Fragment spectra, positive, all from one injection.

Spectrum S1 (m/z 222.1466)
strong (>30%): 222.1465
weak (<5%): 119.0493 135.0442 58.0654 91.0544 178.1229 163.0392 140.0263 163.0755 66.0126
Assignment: Ion formula probably C11H21NNaO2+. RT 6.2 min. Collision energy 40.

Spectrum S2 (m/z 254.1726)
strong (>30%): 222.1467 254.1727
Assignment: Ion formula probably C12H25NNaO3+. RT 6.2 min. Collision energy 40.
Peak assignments: 254.1727 C12H25NNaO3+ precursor; 222.1467 C11H21NNaO2+ loss of CH4O

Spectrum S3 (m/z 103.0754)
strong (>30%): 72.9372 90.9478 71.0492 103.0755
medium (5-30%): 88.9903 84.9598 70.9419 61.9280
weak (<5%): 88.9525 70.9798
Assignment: Likely formula C5H10O2 ([M+H]+, ion C5H11O2+). Some main peaks are unassigned, so the spectrum may be mixed. RT 6.2 min. Collision energy 40.

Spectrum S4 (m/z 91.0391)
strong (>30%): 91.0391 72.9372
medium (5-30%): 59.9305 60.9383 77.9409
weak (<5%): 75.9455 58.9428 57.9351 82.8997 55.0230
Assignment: Likely formula C3H6O3 ([M+H]+, ion C3H7O3+). RT 6.2 min. Collision energy 40.

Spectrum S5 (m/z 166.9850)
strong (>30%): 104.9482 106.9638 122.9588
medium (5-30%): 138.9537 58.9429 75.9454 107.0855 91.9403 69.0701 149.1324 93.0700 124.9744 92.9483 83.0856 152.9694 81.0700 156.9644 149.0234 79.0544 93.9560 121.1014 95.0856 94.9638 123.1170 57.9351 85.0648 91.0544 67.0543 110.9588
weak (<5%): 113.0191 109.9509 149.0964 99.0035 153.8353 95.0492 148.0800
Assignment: Reads as inorganic or metal-containing ion. RT 6.2 min. Collision energy 40.

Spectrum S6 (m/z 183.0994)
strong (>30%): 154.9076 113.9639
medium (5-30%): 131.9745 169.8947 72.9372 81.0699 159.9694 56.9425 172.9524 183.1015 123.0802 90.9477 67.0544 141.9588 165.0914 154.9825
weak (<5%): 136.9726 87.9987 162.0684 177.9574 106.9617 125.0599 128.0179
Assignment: Formula: undetermined. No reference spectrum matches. RT 6.3 min. Collision energy 40.

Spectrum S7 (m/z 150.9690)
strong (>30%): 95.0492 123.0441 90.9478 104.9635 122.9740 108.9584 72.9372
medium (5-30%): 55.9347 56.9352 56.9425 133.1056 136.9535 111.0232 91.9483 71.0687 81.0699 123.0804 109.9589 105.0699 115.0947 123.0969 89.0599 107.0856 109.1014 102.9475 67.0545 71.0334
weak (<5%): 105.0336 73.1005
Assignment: Neutral losses: CO to 122.9740, C2H2O to 108.9584, CH2O2 to 104.9635, C2H4O2 to 90.9478. Formula: undetermined. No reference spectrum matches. RT 6.3 min. Collision energy 40.

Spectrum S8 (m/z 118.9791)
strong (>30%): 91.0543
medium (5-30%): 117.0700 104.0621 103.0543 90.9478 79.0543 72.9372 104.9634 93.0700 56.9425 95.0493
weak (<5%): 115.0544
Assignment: Formula: undetermined. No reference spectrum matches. The spectrum may be mixed. RT 6.3 min. Collision energy 40.

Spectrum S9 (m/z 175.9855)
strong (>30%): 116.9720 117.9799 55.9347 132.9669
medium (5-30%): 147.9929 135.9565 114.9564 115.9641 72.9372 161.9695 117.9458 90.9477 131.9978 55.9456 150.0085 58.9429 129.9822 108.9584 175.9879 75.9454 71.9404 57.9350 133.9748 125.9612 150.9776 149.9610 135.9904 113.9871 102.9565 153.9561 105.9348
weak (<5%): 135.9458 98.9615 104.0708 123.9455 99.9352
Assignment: Reads as inorganic or metal-containing ion. RT 6.4 min. Collision energy 40.

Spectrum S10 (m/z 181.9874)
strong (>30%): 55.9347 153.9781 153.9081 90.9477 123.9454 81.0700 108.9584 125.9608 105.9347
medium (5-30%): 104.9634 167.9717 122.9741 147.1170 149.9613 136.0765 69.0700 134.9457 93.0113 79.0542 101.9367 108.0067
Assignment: Reads as inorganic or metal-containing ion. RT 6.4 min. Collision energy 40.

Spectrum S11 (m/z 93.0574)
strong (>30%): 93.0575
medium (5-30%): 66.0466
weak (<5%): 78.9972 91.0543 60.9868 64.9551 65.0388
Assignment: Neutral losses: HCN to 66.0466. Formula: undetermined. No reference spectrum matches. RT 6.4 min. Collision energy 40.

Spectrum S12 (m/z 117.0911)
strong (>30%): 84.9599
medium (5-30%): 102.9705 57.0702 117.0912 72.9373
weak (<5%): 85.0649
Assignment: Ion formula probably C6H13O2+. Some main peaks are unassigned, so the spectrum may be mixed. The spectrum may be mixed. RT 6.4 min. Collision energy 40.

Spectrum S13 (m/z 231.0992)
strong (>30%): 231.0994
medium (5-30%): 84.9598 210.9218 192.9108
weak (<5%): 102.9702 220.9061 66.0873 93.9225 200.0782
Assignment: Ion formula C12H16NaO3+; adduct and structure open. Another ion of the same compound would help confirm this. RT 6.5 min. Collision energy 40.

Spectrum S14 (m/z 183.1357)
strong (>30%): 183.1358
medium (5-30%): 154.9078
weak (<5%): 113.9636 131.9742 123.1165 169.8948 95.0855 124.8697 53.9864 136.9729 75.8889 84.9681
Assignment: Reads as inorganic or metal-containing ion. RT 6.5 min. Collision energy 40.

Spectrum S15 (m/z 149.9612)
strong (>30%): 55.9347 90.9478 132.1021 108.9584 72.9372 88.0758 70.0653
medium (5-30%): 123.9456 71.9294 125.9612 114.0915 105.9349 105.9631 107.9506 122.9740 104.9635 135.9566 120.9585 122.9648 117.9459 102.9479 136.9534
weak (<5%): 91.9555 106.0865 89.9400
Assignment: Reads as inorganic or metal-containing ion. The spectrum may be mixed. RT 6.5 min. Collision energy 40.

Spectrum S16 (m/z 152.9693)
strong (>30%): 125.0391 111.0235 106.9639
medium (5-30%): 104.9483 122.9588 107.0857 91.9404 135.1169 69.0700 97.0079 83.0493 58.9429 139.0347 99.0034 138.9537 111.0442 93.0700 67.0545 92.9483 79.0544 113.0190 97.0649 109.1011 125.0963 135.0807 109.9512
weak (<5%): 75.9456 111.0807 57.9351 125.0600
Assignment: Neutral losses: CH2O to 122.9588, CH2O2 to 106.9639. Formula: undetermined. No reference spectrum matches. RT 6.6 min. Collision energy 40.

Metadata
Organism or sample type: Mus musculus
Instrument: Thermo Q Exactive HF hybrid Orbitrap
Sample: time: 2 days; treatment: cold exposure 4 C; genotype: wild type; material: brown adipose tissue; method: positive mode, BEH C18
Study: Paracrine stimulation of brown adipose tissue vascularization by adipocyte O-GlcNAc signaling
